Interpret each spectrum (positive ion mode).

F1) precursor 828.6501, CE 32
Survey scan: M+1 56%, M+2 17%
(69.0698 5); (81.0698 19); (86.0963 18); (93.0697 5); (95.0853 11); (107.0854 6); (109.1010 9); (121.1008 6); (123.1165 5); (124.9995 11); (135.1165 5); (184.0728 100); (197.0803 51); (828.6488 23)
Ion formula C47H91NO8P+; adduct and structure open. A better scan would help confirm this. (p = 0.98). Retention 9.0 min.
Fragment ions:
828.6488: C47H91NO8P+ precursor
197.0803: C10H13O4+
184.0728: C5H15NO4P+
135.1165: C10H15+
124.9995: C2H6O4P+
109.1010: C8H13+
107.0854: C8H11+
95.0853: C7H11+
93.0697: C7H9+
86.0963: C5H12N+
81.0698: C6H9+
69.0698: C5H9+

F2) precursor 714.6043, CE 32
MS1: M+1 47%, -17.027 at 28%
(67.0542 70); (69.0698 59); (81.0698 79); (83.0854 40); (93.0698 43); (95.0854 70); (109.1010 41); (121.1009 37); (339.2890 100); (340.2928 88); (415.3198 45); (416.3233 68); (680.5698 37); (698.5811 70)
Likely formula C45H76O5 ([M+NH4]+, ion C45H80NO5+). (p = 0.93). Retention 9.1 min.
Fragment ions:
698.5811: C45H78O5+•
680.5698: C45H76O4+•
415.3198: C27H43O3+
339.2890: C21H39O3+
109.1010: C8H13+
95.0854: C7H11+
93.0698: C7H9+
83.0854: C6H11+
81.0698: C6H9+
69.0698: C5H9+
67.0542: C5H7+

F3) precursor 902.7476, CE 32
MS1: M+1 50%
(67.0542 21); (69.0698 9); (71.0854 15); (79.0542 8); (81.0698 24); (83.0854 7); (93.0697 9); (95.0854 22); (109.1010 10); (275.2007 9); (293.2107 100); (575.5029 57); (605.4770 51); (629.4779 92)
Best ion formula, uncertain: C55H100NO8+. Retention 9.2 min.
Fragment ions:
629.4779: C39H65O6+
605.4770: C37H65O6+
575.5029: C37H67O4+
293.2107: C18H29O3+
275.2007: C18H27O2+
109.1010: C8H13+
95.0854: C7H11+
93.0697: C7H9+
83.0854: C6H11+
81.0698: C6H9+
79.0542: C6H7+
71.0854: C5H11+
69.0698: C5H9+
67.0542: C5H7+

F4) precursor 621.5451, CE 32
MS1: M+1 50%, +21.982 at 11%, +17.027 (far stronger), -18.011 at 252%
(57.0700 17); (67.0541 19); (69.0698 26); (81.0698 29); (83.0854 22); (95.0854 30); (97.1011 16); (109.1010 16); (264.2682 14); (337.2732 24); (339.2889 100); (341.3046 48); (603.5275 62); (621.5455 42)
Best ion formula, uncertain: C39H73O5+. Retention 9.2 min.
Fragment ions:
621.5455: C39H73O5+ precursor
341.3046: C21H41O3+
339.2889: C21H39O3+
337.2732: C21H37O3+
109.1010: C8H13+
97.1011: C7H13+
95.0854: C7H11+
83.0854: C6H11+
81.0698: C6H9+
69.0698: C5H9+
67.0541: C5H7+
57.0700: C4H9+

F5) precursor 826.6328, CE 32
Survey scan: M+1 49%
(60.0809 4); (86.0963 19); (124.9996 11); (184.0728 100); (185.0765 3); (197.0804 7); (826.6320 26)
Best ion formula, uncertain: C47H89NO8P+. (p = 0.87). Retention 8.9 min.
Fragment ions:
826.6320: C47H89NO8P+ precursor
197.0804: C10H13O4+
184.0728: C5H15NO4P+
124.9996: C2H6O4P+
86.0963: C5H12N+
60.0809: C3H10N+

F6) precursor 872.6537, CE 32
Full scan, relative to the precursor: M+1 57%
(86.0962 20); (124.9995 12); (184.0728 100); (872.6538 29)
Best ion formula, uncertain: C50H92NNaO7P+. This ion alone may not settle the call. (p = 0.59). Retention 8.9 min.
Fragment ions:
872.6538: C50H92NNaO7P+ precursor
86.0962: C5H12N+

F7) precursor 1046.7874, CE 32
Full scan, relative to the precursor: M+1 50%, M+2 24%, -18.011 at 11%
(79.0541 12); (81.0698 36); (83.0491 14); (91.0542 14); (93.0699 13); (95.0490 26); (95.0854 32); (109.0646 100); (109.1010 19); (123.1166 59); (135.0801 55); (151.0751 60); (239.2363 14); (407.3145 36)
Small ions: 109.1010 C8H13+, 95.0854 C7H11+, 93.0699 C7H9+, 91.0542 C7H7+, 81.0698 C6H9+, 79.0541 C6H7+. Retention 9.1 min.

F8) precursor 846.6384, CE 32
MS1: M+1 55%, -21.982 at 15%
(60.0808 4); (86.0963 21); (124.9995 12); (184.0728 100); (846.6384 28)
Best ion formula, uncertain: C48H90NNaO7P+. Class: Glycerophospholipids. This ion alone may not settle the call. (p = 0.82). Retention 8.9 min.
Fragment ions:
846.6384: C48H90NNaO7P+ precursor
86.0963: C5H12N+
60.0808: C3H10N+

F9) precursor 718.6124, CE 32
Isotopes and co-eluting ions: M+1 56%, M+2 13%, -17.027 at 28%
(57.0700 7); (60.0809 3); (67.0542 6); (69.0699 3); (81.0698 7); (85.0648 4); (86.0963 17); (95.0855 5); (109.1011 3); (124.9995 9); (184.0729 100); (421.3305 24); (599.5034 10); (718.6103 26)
Best ion formula, uncertain: C41H85NO6P+. (p = 0.81). Retention 9.1 min.
Fragment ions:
718.6103: C41H85NO6P+ precursor
184.0729: C5H15NO4P+
124.9995: C2H6O4P+
95.0855: C7H11+
86.0963: C5H12N+
81.0698: C6H9+
67.0542: C5H7+
57.0700: C4H9+

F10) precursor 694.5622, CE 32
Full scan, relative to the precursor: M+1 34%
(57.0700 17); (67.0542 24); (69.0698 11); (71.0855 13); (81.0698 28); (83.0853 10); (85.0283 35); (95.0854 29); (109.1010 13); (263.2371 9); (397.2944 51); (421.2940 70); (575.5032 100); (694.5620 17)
Best ion formula, uncertain: C41H76NO7+. Retention 8.9 min.
Fragment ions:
694.5620: C41H76NO7+ precursor
575.5032: C37H67O4+
421.2940: C25H41O5+
397.2944: C23H41O5+
263.2371: C18H31O+
109.1010: C8H13+
95.0854: C7H11+
85.0283: C4H5O2+
83.0853: C6H11+
81.0698: C6H9+
71.0855: C5H11+
69.0698: C5H9+
67.0542: C5H7+
57.0700: C4H9+

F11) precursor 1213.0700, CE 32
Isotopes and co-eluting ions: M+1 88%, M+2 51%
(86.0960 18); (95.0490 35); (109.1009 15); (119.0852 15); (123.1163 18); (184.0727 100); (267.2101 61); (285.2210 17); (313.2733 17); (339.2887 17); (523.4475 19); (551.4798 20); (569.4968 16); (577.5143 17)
Small ions: 119.0852 C9H11+, 109.1009 C8H13+, 86.0960 C5H12N+. Retention 9.2 min.

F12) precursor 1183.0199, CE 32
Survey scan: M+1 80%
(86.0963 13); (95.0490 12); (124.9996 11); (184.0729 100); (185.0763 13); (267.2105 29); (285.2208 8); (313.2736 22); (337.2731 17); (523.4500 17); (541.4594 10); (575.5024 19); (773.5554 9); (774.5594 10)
Small ions: 86.0963 C5H12N+. Retention 9.0 min.

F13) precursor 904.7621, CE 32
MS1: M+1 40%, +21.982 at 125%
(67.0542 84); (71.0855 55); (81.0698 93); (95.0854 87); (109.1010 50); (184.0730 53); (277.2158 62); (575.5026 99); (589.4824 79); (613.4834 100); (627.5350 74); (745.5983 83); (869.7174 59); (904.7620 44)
Small ions: 109.1010 C8H13+, 95.0854 C7H11+, 81.0698 C6H9+, 71.0855 C5H11+, 67.0542 C5H7+. Retention 9.1 min.

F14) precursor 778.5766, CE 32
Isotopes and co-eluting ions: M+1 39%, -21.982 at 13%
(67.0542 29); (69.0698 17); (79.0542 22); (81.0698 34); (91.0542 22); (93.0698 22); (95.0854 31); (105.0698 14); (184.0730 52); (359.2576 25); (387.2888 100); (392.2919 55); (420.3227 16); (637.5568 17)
Ion formula C45H81NO7P+; adduct and structure open. A better scan would help confirm this. (p = 0.98). Retention 9.0 min.
Fragment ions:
637.5568: C43H73O3+
387.2888: C25H39O3+
359.2576: C23H35O3+
184.0730: C5H15NO4P+
105.0698: C8H9+
95.0854: C7H11+
93.0698: C7H9+
91.0542: C7H7+
81.0698: C6H9+
79.0542: C6H7+
69.0698: C5H9+
67.0542: C5H7+

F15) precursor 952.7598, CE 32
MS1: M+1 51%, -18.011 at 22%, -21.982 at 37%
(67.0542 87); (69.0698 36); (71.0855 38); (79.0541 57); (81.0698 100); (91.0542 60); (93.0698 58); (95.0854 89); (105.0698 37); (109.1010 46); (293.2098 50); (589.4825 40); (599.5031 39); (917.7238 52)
Neutral losses: H2O + NH3 to 917.7238. Small ions: 109.1010 C8H13+, 105.0698 C8H9+, 95.0854 C7H11+, 93.0698 C7H9+, 91.0542 C7H7+, 81.0698 C6H9+, 79.0541 C6H7+, 71.0855 C5H11+, 69.0698 C5H9+, 67.0542 C5H7+. Commonly read as 91.0542 (benzyl or tropylium), though other structures fit. Retention 9.1 min.

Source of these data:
Organism: Mus musculus
Instrument: Thermo Q Exactive HF hybrid Orbitrap
Material: liver
Medium: standard chow diet
Data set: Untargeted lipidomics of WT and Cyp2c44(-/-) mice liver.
